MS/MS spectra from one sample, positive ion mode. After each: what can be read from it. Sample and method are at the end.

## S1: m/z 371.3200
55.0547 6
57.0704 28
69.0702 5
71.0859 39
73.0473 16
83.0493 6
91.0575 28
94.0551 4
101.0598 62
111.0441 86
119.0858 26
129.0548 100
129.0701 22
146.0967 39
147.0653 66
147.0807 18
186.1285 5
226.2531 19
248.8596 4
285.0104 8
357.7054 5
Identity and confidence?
Fragments with one fitting formula: 146.0967 C10H12N+, 129.0701 C10H9+, 129.0548 C6H9O3+, 119.0858 C9H11+, 111.0441 C6H7O2+, 101.0598 C5H9O2+, 83.0493 C5H7O+, 71.0859 C5H11+, 69.0702 C5H9+, 57.0704 C4H9+, 55.0547 C4H7+. No confident formula. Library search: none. tR 210 s.

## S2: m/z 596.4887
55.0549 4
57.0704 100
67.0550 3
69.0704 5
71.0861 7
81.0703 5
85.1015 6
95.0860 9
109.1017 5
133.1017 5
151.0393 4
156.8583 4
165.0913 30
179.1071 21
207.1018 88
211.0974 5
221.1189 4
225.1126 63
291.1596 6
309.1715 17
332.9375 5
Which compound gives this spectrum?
Ranked ion formulas (unconfirmed): C35H66NO6+ (91% of fragment height). Top candidate: [M+NH4]+ of C35H62O6. Assuming C35H66NO6+: fragments: 291.1596 C17H23O4+, 225.1126 C12H17O4+, 211.0974 C11H15O4+, 207.1018 C12H15O3+, 179.1071 C11H15O2+, 165.0913 C10H13O2+, 151.0393 C8H7O3+, 133.1017 C10H13+, 109.1017 C8H13+, 95.0860 C7H11+, 85.1015 C6H13+, 81.0703 C6H9+, 71.0861 C5H11+, 69.0704 C5H9+, 57.0704 C4H9+, 55.0549 C4H7+. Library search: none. tR 210 s.

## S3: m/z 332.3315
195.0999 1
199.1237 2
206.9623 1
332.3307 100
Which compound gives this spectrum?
Tentative composition C23H42N+. tR 209 s.

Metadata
Acquired on: Q Exactive
Study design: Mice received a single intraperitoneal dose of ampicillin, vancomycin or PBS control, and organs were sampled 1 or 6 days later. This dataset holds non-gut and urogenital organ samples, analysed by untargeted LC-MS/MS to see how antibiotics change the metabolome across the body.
Sample: run type: blank
Dataset: ABX 3D Mouse Plates 22-28
Accession: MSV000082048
